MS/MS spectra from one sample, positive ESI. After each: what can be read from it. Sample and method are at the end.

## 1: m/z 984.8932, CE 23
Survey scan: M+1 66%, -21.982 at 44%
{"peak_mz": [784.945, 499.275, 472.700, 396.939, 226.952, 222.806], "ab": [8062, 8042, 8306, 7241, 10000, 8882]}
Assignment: Tentative composition C63H118NO6+. A better scan would help confirm this. Much of the strong signal is not assigned to this ion. Elutes at 1310 s.

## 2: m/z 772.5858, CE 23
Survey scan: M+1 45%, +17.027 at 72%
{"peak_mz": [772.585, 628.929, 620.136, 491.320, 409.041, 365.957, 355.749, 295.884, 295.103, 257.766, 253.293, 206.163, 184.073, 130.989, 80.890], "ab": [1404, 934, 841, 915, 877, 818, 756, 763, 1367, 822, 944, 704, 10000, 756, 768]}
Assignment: Tentative composition C43H83NO8P+. Likely class: Glycerophospholipids. Elutes at 1342 s.
Assigned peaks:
  m/z 130.989 C4H4O3P+
  m/z 184.073 C5H15NO4P+
  m/z 772.585 C43H83NO8P+ (precursor)

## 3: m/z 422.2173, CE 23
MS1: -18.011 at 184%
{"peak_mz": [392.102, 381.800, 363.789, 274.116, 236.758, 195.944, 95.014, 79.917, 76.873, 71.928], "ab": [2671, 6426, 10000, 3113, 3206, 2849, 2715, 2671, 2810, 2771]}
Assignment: Tentative composition C22H32NO7+. This ion alone may not settle the call. Much of the strong signal is not assigned to this ion. Elutes at 1279 s.

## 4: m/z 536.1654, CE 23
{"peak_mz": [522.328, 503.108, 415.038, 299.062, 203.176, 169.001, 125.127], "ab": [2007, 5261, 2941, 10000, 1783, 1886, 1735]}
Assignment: Likely siloxane background ion. The spectrum may be mixed. Elutes at 1282 s.

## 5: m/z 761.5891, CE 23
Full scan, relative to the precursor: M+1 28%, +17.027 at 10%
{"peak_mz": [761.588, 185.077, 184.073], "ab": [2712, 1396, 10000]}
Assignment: [M+H]+ of PC 34:1, C42H82NO8P. The selected precursor is its M+1 isotope peak. Elutes at 1345 s.

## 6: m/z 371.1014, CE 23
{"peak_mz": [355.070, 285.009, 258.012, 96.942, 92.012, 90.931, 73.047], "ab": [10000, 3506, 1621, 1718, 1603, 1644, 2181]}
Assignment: Likely siloxane background ion. Elutes at 1344 s.

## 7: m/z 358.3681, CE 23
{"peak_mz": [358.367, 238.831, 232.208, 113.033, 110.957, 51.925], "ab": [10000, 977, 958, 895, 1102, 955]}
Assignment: Tentative composition C22H48NO2+. The spectrum may be mixed. Elutes at 1329 s.

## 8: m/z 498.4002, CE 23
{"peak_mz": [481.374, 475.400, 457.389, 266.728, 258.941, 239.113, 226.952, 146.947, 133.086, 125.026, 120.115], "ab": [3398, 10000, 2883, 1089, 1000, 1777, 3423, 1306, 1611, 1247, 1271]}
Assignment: Tentative composition C25H56NO8+. A better scan would help confirm this. Much of the strong signal is not assigned to this ion. The spectrum may be mixed. Elutes at 1314 s.

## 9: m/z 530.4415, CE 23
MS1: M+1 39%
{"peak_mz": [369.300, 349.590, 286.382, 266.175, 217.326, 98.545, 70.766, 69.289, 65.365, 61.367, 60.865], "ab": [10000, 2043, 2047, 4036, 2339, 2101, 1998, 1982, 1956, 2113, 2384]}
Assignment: The ion is C30H60NO6+. Much of the strong signal is not assigned to this ion. Elutes at 1281 s.

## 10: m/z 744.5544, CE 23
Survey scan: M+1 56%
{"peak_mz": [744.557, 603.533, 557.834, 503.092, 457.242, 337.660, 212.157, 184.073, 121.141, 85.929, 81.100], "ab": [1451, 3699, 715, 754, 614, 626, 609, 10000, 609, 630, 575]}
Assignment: Tentative composition C41H79NO8P+. Likely class: Glycerophospholipids. Elutes at 1346 s.
Assigned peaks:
  m/z 184.073 C5H15NO4P+
  m/z 603.533 C39H71O4+
  m/z 744.557 C41H79NO8P+ (precursor)

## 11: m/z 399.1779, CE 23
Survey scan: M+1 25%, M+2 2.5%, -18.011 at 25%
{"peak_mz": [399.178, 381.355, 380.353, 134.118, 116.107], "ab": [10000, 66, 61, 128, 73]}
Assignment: Tentative composition C21H28NaO6+. This ion alone may not settle the call. Elutes at 1307 s.

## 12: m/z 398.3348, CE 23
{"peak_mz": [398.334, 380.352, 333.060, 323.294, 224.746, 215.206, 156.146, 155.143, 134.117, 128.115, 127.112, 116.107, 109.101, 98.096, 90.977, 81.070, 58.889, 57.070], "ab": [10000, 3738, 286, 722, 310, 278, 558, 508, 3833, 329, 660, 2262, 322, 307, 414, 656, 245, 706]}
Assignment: Tentative composition C24H45O4+. The selected precursor is its M+1 isotope peak. The spectrum may be mixed. Elutes at 1308 s.

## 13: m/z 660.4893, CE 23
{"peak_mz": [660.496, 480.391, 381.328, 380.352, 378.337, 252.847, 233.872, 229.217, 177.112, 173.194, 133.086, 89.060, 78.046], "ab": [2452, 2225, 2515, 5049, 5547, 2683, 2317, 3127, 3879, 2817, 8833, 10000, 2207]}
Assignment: Tentative composition C32H70NO12+. The spectrum may be mixed. Elutes at 1309 s.
Assigned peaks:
  m/z 78.046 C6H6+•
  m/z 89.060 C4H9O2+
  m/z 133.086 C6H13O3+
  m/z 177.112 C8H17O4+
  m/z 229.217 C14H29O2+
  m/z 660.496 C32H70NO12+ (precursor)
Structure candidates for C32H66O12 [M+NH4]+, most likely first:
  CCCCCCCCCCOCCOCCOCCOCCOCCOCCOCCOCCOCCOCCOCCO, p=0.11
  other, p=0.89

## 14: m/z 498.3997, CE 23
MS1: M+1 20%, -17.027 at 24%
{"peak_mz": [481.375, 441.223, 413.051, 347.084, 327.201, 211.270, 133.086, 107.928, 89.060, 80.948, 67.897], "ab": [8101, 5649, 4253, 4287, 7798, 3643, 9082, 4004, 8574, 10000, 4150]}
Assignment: The ion is C25H56NO8+. A better scan would help confirm this. Elutes at 1292 s.

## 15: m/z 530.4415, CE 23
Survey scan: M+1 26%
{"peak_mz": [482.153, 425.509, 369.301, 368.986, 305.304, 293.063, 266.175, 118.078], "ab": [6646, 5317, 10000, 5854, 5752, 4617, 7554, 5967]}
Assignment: Tentative composition C30H60NO6+. Elutes at 1313 s.

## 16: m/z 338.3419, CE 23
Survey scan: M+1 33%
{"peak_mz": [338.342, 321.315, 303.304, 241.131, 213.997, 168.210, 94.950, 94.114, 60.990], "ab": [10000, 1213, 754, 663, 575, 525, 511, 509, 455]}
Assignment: Tentative composition C22H44NO+. Elutes at 1339 s.

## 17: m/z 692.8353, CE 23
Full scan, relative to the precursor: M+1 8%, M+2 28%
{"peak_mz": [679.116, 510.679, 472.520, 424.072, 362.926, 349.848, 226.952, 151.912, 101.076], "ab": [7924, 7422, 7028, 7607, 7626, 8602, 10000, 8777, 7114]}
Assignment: Likely inorganic or metal-containing ion. Elutes at 1318 s.

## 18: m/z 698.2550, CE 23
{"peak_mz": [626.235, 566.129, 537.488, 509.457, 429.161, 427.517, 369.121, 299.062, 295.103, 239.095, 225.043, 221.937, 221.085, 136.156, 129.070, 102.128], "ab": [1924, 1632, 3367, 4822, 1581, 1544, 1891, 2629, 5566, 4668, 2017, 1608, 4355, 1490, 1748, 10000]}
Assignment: No annotation. The spectrum may be mixed. Elutes at 1300 s.

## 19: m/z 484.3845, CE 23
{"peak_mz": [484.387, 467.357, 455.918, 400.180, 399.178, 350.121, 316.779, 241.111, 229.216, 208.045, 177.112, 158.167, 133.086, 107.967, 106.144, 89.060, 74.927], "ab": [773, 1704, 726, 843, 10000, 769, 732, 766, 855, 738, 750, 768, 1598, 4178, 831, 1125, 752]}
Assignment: C24H54NO8+; most likely C24H50O8 as [M+NH4]+. No structure assigned. The spectrum may be mixed. Elutes at 1298 s.

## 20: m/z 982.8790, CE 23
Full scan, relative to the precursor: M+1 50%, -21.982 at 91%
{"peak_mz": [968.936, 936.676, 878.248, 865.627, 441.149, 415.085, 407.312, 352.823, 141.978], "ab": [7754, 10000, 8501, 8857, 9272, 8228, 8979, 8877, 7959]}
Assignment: Tentative composition C63H116NO6+. A better scan would help confirm this. Much of the strong signal is not assigned to this ion. Elutes at 1279 s.

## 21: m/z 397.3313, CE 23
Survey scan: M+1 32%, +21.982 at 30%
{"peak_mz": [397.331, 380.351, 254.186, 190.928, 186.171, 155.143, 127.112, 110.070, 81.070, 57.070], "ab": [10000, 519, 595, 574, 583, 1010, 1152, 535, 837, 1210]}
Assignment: Tentative composition C24H45O4+. Elutes at 1347 s.
Assigned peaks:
  m/z 57.070 C4H9+
  m/z 81.070 C6H9+
  m/z 127.112 C8H15O+
  m/z 155.143 C10H19O+
  m/z 397.331 C24H45O4+ (precursor)

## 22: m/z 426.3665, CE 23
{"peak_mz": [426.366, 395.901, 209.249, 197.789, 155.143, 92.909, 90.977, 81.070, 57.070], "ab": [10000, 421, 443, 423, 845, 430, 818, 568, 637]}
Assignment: Tentative composition C26H49O4+. The selected precursor is its M+1 isotope peak. Elutes at 1288 s.

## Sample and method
Species: Homo sapiens
Mass spectrometer: Thermo Orbitrap Exploris 240
Study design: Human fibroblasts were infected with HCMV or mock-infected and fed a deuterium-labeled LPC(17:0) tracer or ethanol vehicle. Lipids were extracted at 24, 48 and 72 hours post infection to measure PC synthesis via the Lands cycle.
Run details: material: cultured fibroblast cells; strain: HFF-hTERT fibroblasts; treatment: mock infection; time: 24 hours post infection; sample source: Primary human fibroblast cells (HFF)
Data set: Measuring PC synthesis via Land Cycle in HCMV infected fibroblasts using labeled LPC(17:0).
